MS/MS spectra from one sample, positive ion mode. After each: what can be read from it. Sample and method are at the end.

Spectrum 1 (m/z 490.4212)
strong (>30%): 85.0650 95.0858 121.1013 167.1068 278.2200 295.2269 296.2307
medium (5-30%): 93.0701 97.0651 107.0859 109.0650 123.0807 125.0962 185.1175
By mass alone: 167.1068 C10H15O2+, 125.0962 C8H13O+, 109.0650 C7H9O+, 107.0859 C8H11+, 97.0651 C6H9O+, 95.0858 C7H11+, 93.0701 C7H9+, 85.0650 C5H9O+. Formula: undetermined. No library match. It comes off at 11.5 min.

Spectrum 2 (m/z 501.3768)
strong (>30%): 89.0599 195.1229 [C8H19O5+] 501.3767 [C26H54NaO7+ (precursor)]
medium (5-30%): 90.0631 133.0860 134.0894 196.1263
weak (<5%): 83.0859 107.0705 [C4H11O3+] 151.0967 [C6H15O4+] 152.1002 177.1124 178.1156
Ion C26H54NaO7+, likely [M+Na]+ of C26H54O7; structure open. Another ion of the same compound would help confirm this. (p = 0.85). It comes off at 11.2 min.

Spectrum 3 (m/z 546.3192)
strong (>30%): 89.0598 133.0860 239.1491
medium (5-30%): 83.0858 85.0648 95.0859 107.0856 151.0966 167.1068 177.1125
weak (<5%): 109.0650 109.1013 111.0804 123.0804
Candidate ion formulas, none certain: C27H49NO8P+ (score 0.51, explains 97%). If right, neutral C27H48NO8P, [M+H]+. Assuming C27H49NO8P+: fragment formulas: 167.1068 C10H15O2+, 151.0966 C6H15O4+, 111.0804 C7H11O+, 109.1013 C8H13+, 109.0650 C7H9O+, 107.0856 C8H11+, 95.0859 C7H11+, 85.0648 C5H9O+, 83.0858 C6H11+. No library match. It comes off at 11.3 min.

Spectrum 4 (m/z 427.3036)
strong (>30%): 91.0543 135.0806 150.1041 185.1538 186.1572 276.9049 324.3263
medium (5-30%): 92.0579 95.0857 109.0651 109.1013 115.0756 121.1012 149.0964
By mass alone: 149.0964 C10H13O+, 115.0756 C6H11O2+, 109.1013 C8H13+, 109.0651 C7H9O+, 95.0857 C7H11+, 91.0543 C7H7+. Formula: undetermined. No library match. It comes off at 11.2 min.

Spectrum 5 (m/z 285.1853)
strong (>30%): 85.0649 [C5H9O+] 225.1276 [C16H17O+ (C3H8O lost)] 243.1382 [C16H19O2+ (C3H6 lost)] 267.1742 [C19H23O+ (H2O lost)] 285.1844 [C19H25O2+ (precursor)]
medium (5-30%): 81.0701 [C6H9+] 95.0856 [C7H11+] 107.0856 [C8H11+] 109.1013 [C8H13+] 121.1012 123.0805 147.0805 [C10H11O+] 183.1168 [C14H15+] 197.1324 [C15H17+ (C4H8O2 lost)]
Composition C19H25O2+; not identified further. This scan alone may not settle the call. (p = 0.98). It comes off at 10.0 min.

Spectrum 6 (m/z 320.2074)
strong (>30%): 85.0650 [C5H9O+] 97.0649 [C6H9O+] 99.0442 [C5H7O2+] 101.0599 [C5H9O2+] 109.1013 [C8H13+] 111.0806 [C7H11O+] 115.0755 [C6H11O2+] 131.0704 [C6H11O3+] 141.0910 [C8H13O2+] 173.1176 [C9H17O3+]
medium (5-30%): 95.0857 [C7H11+] 113.0598 [C6H9O2+] 121.1013 123.0806
Best ion formula, uncertain: C15H30NO6+. (p = 0.65). It comes off at 9.8 min.

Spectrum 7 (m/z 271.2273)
strong (>30%): 95.0856 [C7H11+] 119.0857 [C9H11+] 121.1012 159.1170 195.0936 199.1482 235.1251
medium (5-30%): 81.0701 [C6H9+] 105.0700 [C8H9+] 107.0856 [C8H11+] 109.1013 [C8H13+] 143.0856 157.1014 239.1068
Best ion formula, uncertain: C16H31O3+. Another ion of the same compound would help confirm this. (p = 0.87). It comes off at 10.3 min.

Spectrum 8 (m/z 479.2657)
strong (>30%): 399.3081 [C21H44NaO5+ (SO3 lost)]
medium (5-30%): 312.2979
weak (<5%): 311.2943 [C20H39O2+] 367.2454
Likely CCCCCCCCCCCCCOCCOCCOCCOCCOS(=O)(=O)O or a close isomer (C21H44O8S, [M+Na]+). (p = 0.71). It comes off at 12.0 min.
Ranked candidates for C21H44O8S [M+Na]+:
  CCCCCCCCCCCCCOCCOCCOCCOCCOS(=O)(=O)O: 71%
  something else: 29%

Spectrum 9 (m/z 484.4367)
strong (>30%): 89.0599 210.1854 [C13H24NO+]
medium (5-30%): 81.0701 [C6H9+] 85.1016 [C6H13+] 93.0699 [C7H9+] 95.0856 [C7H11+] 97.0648 [C6H9O+] 109.1014 [C8H13+] 111.0804 [C7H11O+] 119.0856 [C9H11+] 123.1172 [C9H15+] 151.1110 [C10H15O+] 183.1025 [C10H15O3+]
weak (<5%): 97.1013 [C7H13+]
Best ion formula, uncertain: C29H58NO4+. (p = 0.81). It comes off at 12.3 min.

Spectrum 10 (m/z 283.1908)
strong (>30%): 81.0701 [C6H9+] 95.0856 [C7H11+] 101.0598 [C5H9O2+] 109.1013 [C8H13+] 111.0441 [C6H7O2+] 121.1013 129.0546 [C6H9O3+] 265.2165
medium (5-30%): 107.0856 [C8H11+] 123.0805 123.1169 [C9H15+] 135.1169 [C10H15+] 149.1326 [C11H17+] 255.1746
Ion C16H27O4+, likely [M+H]+ of C16H26O4; structure open. (p = 0.84). It comes off at 10.0 min.
Ranked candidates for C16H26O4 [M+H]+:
  6-(3,7-dimethylocta-2,6-dienoxy)-6-oxohexanoic acid, CC(C)=CCCC(C)=CCOC(=O)CCCCC(=O)O: 5%
  CCCCCC=CC=CCOC(=O)CCCCC(=O)O (in silico): 4%
  bis(3-methylbut-2-enyl) hexanedioate, CC(C)=CCOC(=O)CCCCC(=O)OCC=C(C)C: 4%
  something else: 87%

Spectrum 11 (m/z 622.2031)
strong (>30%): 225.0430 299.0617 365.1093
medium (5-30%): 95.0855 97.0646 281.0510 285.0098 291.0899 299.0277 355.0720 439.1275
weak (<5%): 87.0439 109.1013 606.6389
By mass alone: 97.0646 C6H9O+, 95.0855 C7H11+. Formula: undetermined. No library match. It comes off at 12.3 min.

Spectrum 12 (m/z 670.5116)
strong (>30%): 283.2635 [C18H35O2+]
medium (5-30%): 85.0651 [C5H9O+] 89.0599 [C4H9O2+] 93.0700 [C7H9+] 95.0857 [C7H11+] 99.0443 [C5H7O2+] 109.0650 [C7H9O+] 109.1016 [C8H13+] 111.0807 [C7H11O+] 121.1014 123.0805 125.0961 [C8H13O+] 139.0754 [C8H11O2+] 215.1273 [C11H19O4+]
Best ion formula, uncertain: C34H72NO11+. The call may need more than this one scan. (p = 0.63). It comes off at 11.4 min.
Ranked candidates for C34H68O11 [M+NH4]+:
  C=COCCOCCOCCOCCOCCOCCOCCOCCOCCOCCOCCCCCCCCCCCC: 12%
  something else: 88%

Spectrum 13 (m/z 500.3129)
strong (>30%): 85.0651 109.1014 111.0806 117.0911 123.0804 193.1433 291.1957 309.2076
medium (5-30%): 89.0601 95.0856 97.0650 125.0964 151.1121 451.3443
By mass alone: 151.1121 C10H15O+, 125.0964 C8H13O+, 117.0911 C6H13O2+, 111.0806 C7H11O+, 109.1014 C8H13+, 97.0650 C6H9O+, 95.0856 C7H11+, 89.0601 C4H9O2+, 85.0651 C5H9O+. Formula: undetermined. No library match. It comes off at 12.0 min.

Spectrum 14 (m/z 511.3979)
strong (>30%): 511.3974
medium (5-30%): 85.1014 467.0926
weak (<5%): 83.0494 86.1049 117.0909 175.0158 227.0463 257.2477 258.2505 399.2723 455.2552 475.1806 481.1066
By mass alone: 117.0909 C6H13O2+, 85.1014 C6H13+, 83.0494 C5H7O+. Formula: undetermined. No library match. It comes off at 11.5 min.

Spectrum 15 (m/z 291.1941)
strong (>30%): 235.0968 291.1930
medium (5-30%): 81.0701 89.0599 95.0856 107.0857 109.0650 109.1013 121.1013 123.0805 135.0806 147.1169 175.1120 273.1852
By mass alone: 147.1169 C11H15+, 109.1013 C8H13+, 109.0650 C7H9O+, 107.0857 C8H11+, 95.0856 C7H11+, 89.0599 C4H9O2+, 81.0701 C6H9+. Formula: undetermined. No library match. It comes off at 10.2 min.

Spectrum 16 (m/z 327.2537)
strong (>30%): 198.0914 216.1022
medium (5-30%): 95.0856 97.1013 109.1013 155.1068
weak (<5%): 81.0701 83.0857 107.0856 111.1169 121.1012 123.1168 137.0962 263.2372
Best ion formula, uncertain: C19H35O4+. This scan alone may not settle the call. Much of the strong signal is not assigned to this ion. It comes off at 10.2 min.

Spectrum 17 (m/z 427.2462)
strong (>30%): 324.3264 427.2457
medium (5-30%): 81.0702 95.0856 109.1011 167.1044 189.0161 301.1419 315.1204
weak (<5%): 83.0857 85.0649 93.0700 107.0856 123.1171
Best ion formula, uncertain: C24H36NaO5+. It comes off at 11.0 min.

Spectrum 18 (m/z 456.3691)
strong (>30%): 89.0599 151.0967 [C6H15O4+]
medium (5-30%): 133.0861 229.1800 [C13H25O3+]
weak (<5%): 83.0858 85.1014 107.0704 [C4H11O3+] 109.1013
Best ion formula, uncertain: C26H50NO5+. (p = 0.64). It comes off at 11.2 min.

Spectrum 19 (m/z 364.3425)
strong (>30%): 89.0598 151.0967 [C6H15O4+]
medium (5-30%): 85.1014 [C6H13+] 85.9851 97.0649 [C6H9O+] 99.0442 [C5H7O2+] 101.0602 [C5H9O2+] 133.0862 145.0501 347.3153 [C20H43O4+ (NH3 lost)]
weak (<5%): 85.9902 130.8680 254.8313 331.6749
Tentatively 2-[2-(2-tetradecoxyethoxy)ethoxy]ethanol, CCCCCCCCCCCCCCOCCOCCOCCO or a related isomer (C20H42O4, [M+NH4]+). Class: Organooxygen compounds. (p = 0.59). It comes off at 12.4 min.
Ranked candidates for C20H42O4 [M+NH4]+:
  2-[2-(2-tetradecoxyethoxy)ethoxy]ethanol, CCCCCCCCCCCCCCOCCOCCOCCO: 59%
  something else: 41%

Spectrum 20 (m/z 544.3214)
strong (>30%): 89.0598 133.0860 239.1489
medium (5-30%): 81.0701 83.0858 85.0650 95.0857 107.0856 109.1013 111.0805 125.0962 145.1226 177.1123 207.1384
By mass alone: 145.1226 C8H17O2+, 125.0962 C8H13O+, 111.0805 C7H11O+, 109.1013 C8H13+, 107.0856 C8H11+, 95.0857 C7H11+, 89.0598 C4H9O2+, 85.0650 C5H9O+, 83.0858 C6H11+, 81.0701 C6H9+. Formula: undetermined. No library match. It comes off at 11.3 min.

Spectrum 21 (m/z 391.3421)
strong (>30%): 85.1014 [C6H13+] 89.0599 133.0862
medium (5-30%): 83.0858 [C6H11+] 95.0859 [C7H11+] 107.0705 [C4H11O3+] 109.1013 [C8H13+] 117.0912 [C6H13O2+] 123.1171 [C9H15+] 149.0241 151.0969 [C6H15O4+] 177.1119 184.2065 195.1231 [C8H19O5+]
Tentatively 2-[2-[2-(2-tetradecoxyethoxy)ethoxy]ethoxy]ethanol, CCCCCCCCCCCCCCOCCOCCOCCOCCO or a related isomer (C22H46O5, [M+H]+). Class: Organooxygen compounds. (p = 0.50). It comes off at 11.4 min.
Ranked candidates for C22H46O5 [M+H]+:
  2-[2-[2-(2-tetradecoxyethoxy)ethoxy]ethoxy]ethanol, CCCCCCCCCCCCCCOCCOCCOCCOCCO: 37%
  something else: 63%

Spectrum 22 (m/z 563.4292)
strong (>30%): 481.3863 [C27H54NaO5+ (C5H6O lost)] 563.4270 [C32H60NaO6+ (precursor)]
medium (5-30%): 89.0597 255.1566 [C12H24NaO4+] 483.3930
weak (<5%): 427.2091 466.3809
Best ion formula, uncertain: C32H60NaO6+. Another ion of the same compound would help confirm this. (p = 0.80). It comes off at 12.2 min.

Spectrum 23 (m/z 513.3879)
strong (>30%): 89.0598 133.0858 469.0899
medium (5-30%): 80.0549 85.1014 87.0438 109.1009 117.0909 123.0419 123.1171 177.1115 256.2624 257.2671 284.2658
By mass alone: 123.1171 C9H15+, 117.0909 C6H13O2+, 109.1009 C8H13+, 89.0598 C4H9O2+, 87.0438 C4H7O2+, 85.1014 C6H13+. Formula: undetermined. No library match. It comes off at 11.8 min.

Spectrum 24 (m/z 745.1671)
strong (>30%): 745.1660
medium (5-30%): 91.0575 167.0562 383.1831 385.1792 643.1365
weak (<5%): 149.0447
By mass alone: 167.0562 C6H7N4O2+, 149.0447 C5H9O5+. Formula: undetermined. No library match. It comes off at 12.1 min.

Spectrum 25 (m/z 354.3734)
strong (>30%): 354.3729 [C23H48NO+ (precursor)]
medium (5-30%): 284.2949 [C18H38NO+ (C5H10 lost)]
weak (<5%): 88.0757 [C4H10NO+] 88.1119 [C5H14N+] 97.1013 [C7H13+] 102.0912 [C5H12NO+] 103.0752 109.1009 [C8H13+] 146.1194 158.1539 [C9H20NO+]
Ion C23H48NO+, likely [M+H]+ of C23H47NO; structure open. Class: Fatty Acyls. (p = 0.95). It comes off at 12.9 min.
Ranked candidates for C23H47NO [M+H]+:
  amylamine-C18:0, CCCCCCCCCCCCCCCCCC(=O)NCCCCC: 30%
  N-(3-methylbutyl)octadecanamide, CCCCCCCCCCCCCCCCCC(=O)NCCC(C)C: 14%
  CCCCCNC(=O)CCCCCCCCCCCCCCC(C)C (in silico): 5%
  CCCCCCCCCCCCCCCCCC(=O)NCC(C)CC (in silico): 4%
  something else: 47%

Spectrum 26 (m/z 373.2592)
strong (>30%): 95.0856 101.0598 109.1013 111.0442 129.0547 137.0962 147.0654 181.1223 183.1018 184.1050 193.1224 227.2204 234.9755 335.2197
By mass alone: 147.0654 C6H11O4+, 137.0962 C9H13O+, 129.0547 C6H9O3+, 111.0442 C6H7O2+, 109.1013 C8H13+, 101.0598 C5H9O2+, 95.0856 C7H11+. Formula: undetermined. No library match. It comes off at 10.1 min.

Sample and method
Source given for the study: environmental samples
Instrument: Q Exactive
Study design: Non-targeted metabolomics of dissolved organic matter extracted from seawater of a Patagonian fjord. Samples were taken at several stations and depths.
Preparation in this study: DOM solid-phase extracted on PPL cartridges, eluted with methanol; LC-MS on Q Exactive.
This injection: extract: PPL solid-phase extraction, methanol; material: seawater dissolved organic matter (PPL extract); setting: water depth 900 m
Title: DOM - Patagonia Fjord
Keywords: DOM, non-targted metabolomics, Sea water, Patagonia
